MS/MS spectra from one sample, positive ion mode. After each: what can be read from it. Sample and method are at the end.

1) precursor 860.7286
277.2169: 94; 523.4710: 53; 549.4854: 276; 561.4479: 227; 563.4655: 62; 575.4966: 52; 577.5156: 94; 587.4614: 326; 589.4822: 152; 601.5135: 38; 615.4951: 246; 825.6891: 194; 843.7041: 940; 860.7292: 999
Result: Best ion formula, uncertain: C53H98NO7+. Eluted at 544 s.
Assigned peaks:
277.2169 C18H29O2+
523.4710 C33H63O4+
549.4854 C35H65O4+
561.4479 C35H61O5+
563.4655 C35H63O5+
577.5156 C37H69O4+
589.4822 C37H65O5+
615.4951 C39H67O5+
843.7041 C53H95O7+ (NH3 lost)
860.7292 C53H98NO7+ (precursor)

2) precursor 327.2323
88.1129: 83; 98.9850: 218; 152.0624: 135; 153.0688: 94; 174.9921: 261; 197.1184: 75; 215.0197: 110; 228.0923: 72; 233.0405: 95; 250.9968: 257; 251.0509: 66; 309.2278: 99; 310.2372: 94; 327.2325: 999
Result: Best ion formula, uncertain: C22H31O2+. This scan alone may not settle the call. Eluted at 547 s.

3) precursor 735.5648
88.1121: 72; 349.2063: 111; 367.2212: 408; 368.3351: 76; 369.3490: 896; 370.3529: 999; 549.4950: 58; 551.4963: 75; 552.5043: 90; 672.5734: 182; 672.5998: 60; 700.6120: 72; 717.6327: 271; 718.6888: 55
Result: Composition C49H76NaO3+; not identified further. Another ion of the same compound would help confirm this. Eluted at 548 s.

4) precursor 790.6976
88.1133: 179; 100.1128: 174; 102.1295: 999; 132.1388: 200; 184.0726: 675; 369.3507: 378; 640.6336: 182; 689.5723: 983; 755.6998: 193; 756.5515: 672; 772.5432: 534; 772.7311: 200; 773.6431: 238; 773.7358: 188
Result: Small ions: 132.1388 C7H18NO+, 100.1128 C6H14N+. No confident formula. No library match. Eluted at 551 s.

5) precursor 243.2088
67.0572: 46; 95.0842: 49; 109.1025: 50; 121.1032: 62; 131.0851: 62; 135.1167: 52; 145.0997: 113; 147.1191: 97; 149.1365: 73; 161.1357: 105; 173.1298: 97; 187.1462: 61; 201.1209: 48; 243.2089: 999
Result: Best ion formula, uncertain: C18H27+. Eluted at 552 s.

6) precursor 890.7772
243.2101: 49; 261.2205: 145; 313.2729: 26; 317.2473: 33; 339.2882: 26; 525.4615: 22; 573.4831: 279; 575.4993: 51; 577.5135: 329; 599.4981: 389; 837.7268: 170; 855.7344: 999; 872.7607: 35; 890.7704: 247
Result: Composition C55H104NO7+; not identified further. Eluted at 554 s.

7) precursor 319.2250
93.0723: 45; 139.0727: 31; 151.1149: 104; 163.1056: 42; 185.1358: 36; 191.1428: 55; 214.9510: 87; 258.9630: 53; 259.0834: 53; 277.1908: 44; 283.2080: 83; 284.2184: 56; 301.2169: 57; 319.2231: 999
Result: Neutral losses: H2O to 301.2169. No confident formula. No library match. Eluted at 560 s.

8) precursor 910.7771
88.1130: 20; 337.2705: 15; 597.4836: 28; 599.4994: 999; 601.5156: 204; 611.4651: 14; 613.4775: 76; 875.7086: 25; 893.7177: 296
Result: Ion C58H104NO6+, likely [M+NH4]+ of C58H100O6; structure open. Likely class: Glycerolipids. Eluted at 570 s.
Assigned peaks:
599.4994 C39H67O4+
601.5156 C39H69O4+
613.4775 C39H65O5+

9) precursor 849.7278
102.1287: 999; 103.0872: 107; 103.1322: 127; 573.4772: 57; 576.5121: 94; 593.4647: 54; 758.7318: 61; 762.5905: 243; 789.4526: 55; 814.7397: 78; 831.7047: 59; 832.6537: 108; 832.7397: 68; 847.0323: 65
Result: Small ions: 103.0872 C4H11N2O+, 102.1287 C6H16N+. No confident formula. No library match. Eluted at 572 s.

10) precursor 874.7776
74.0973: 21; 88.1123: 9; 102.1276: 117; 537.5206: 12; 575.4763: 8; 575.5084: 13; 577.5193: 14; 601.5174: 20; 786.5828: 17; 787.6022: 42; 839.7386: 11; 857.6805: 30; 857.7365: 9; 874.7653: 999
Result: Best ion formula, uncertain: C55H104NO6+. Likely class: Glycerolipids. Eluted at 576 s.
Assigned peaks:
537.5206 C35H69O3+
577.5193 C37H69O4+
601.5174 C39H69O4+

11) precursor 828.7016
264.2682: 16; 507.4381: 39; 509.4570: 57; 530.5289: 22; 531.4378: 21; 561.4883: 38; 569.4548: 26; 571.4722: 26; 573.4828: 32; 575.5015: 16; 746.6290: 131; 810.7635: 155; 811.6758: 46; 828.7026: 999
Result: Best ion formula, uncertain: C52H94NO6+. Eluted at 581 s.
Assigned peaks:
264.2682 C18H34N+
507.4381 C32H59O4+
509.4570 C32H61O4+
530.5289 C36H68NO+
531.4378 C34H59O4+
561.4883 C36H65O4+
569.4548 C37H61O4+
571.4722 C37H63O4+
575.5015 C37H67O4+
746.6290 C46H84NO6+ (C6H10 lost)
811.6758 C52H91O6+ (NH3 lost)
828.7026 C52H94NO6+ (precursor)

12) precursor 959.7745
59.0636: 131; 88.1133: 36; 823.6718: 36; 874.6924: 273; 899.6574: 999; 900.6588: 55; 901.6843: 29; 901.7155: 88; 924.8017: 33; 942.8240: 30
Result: Composition C61H103N2O6+; not identified further. Another ion of the same compound would help confirm this. Eluted at 589 s.

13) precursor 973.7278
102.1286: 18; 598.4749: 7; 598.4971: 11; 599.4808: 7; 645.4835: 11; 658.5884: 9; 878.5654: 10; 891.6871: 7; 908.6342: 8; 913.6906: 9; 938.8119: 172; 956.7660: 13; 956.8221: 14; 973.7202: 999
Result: Best ion formula, uncertain: C63H98NaO6+. Another ion of the same compound would help confirm this. Eluted at 592 s.

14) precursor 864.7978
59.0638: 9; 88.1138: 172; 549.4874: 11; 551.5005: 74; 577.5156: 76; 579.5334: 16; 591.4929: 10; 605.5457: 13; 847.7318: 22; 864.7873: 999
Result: Composition C54H106NO6+; not identified further. Eluted at 604 s.

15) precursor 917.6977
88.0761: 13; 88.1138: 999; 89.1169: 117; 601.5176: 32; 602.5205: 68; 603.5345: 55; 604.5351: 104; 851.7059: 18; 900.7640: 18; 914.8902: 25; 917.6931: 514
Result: Composition C57H98KO6+; not identified further. Another ion of the same compound would help confirm this. Eluted at 605 s.

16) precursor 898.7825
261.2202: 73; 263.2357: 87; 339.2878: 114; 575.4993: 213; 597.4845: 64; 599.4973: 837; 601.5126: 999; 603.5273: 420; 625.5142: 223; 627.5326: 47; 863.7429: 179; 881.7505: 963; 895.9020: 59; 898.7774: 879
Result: Composition C57H104NO6+; not identified further. Eluted at 612 s.

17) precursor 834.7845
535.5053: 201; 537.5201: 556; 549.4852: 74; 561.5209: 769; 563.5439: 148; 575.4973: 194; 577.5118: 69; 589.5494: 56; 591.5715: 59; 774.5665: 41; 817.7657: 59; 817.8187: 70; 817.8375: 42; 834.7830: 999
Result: No confident formula. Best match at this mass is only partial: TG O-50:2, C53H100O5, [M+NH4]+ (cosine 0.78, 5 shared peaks). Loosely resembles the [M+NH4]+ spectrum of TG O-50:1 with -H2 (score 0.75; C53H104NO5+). Eluted at 644 s.

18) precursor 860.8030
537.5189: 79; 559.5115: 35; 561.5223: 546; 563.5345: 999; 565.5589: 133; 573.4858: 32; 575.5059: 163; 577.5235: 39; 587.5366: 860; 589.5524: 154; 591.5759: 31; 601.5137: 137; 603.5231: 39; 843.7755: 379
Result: Composition C55H106NO5+; not identified further. Likely class: Glycerolipids. Eluted at 644 s.
Assigned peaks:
561.5223 C37H69O3+
565.5589 C37H73O3+
575.5059 C37H67O4+
587.5366 C39H71O3+
589.5524 C39H73O3+
843.7755 C55H103O5+ (NH3 lost)

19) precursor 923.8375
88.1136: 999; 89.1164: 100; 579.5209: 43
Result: Best ion formula, uncertain: C61H111O5+. Eluted at 645 s.

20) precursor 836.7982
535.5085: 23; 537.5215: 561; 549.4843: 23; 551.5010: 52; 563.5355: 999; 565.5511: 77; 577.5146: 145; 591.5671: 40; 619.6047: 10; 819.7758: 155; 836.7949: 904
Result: Neutral losses: NH3 to 819.7758. No confident formula. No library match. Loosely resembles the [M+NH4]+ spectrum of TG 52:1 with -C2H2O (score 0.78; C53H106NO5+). Eluted at 655 s.

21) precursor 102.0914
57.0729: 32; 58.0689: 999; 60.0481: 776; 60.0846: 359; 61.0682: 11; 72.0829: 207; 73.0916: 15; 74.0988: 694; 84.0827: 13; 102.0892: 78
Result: Best ion formula, uncertain: C5H12NO+. Eluted at 662 s.

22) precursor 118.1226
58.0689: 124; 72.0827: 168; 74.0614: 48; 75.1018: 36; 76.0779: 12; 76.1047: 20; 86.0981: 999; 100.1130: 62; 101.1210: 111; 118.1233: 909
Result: Neutral losses: CH4O to 86.0981. Small ions: 100.1130 C6H14N+. No confident formula. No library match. Eluted at 680 s.

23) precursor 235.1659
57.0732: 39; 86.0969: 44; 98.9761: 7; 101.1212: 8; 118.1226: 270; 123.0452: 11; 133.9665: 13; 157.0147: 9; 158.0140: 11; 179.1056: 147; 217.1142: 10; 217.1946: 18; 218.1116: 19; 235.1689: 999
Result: Neutral losses: C4H8 to 179.1056. Small ions: 118.1226 C6H16NO+, 86.0969 C5H12N+. Possible markers: 86.0969 (leucine or isoleucine immonium). No confident formula. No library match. Eluted at 683 s.

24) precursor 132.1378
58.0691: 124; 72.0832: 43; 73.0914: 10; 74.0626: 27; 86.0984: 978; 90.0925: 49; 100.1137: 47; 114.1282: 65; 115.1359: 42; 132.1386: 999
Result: Composition C7H18NO+; not identified further. This scan alone may not settle the call. Much of the strong signal is not assigned to this ion. Eluted at 688 s.

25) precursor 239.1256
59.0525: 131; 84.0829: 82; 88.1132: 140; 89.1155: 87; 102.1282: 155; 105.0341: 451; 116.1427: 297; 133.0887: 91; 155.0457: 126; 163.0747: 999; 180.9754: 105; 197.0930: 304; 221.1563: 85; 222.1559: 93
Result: Ion C13H19O4+, likely [M+H]+ of C13H18O4; structure open. Eluted at 698 s.
Assigned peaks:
105.0341 C7H5O+ (C6H14O3 lost)
163.0747 C10H11O2+ (C3H8O2 lost)
Chance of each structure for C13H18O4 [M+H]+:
1-(2-hydroxypropoxy)propan-2-yl benzoate, CC(O)COCC(C)OC(=O)c1ccccc1: 0.34
1-(1-hydroxypropan-2-yloxy)propan-2-yl benzoate, CC(CO)OCC(C)OC(=O)c1ccccc1: 0.14
2-(2-hydroxypropoxy)propyl benzoate, CC(O)COC(C)COC(=O)c1ccccc1: 0.04
other: 0.48

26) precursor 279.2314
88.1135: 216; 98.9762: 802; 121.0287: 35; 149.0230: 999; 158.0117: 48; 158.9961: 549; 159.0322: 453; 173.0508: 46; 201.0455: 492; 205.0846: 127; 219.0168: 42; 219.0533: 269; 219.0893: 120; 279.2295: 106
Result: Best ion formula, uncertain: C18H31O2+. The call may need more than this one scan. Much of the strong signal is not assigned to this ion. Eluted at 757 s.

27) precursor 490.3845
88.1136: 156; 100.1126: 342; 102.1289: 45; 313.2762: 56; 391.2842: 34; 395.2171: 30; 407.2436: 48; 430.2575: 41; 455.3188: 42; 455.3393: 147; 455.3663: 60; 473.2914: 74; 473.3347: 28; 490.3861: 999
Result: Small ions: 102.1289 C6H16N+, 100.1126 C6H14N+. No confident formula. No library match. Eluted at 788 s.

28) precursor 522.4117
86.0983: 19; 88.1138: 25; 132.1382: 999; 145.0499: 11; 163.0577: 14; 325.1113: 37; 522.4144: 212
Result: Small ions: 132.1382 C7H18NO+. Candidate ion formulas, none certain: C31H56NO5+, score 0.43. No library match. Eluted at 809 s.

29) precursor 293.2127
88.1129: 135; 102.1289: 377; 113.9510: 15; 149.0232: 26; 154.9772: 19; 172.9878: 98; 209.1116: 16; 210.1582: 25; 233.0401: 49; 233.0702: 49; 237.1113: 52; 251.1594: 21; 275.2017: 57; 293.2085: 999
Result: Small ions: 102.1289 C6H16N+, 88.1129 C5H14N+. No confident formula. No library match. Eluted at 814 s.

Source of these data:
Run type: pooled QC
Dataset: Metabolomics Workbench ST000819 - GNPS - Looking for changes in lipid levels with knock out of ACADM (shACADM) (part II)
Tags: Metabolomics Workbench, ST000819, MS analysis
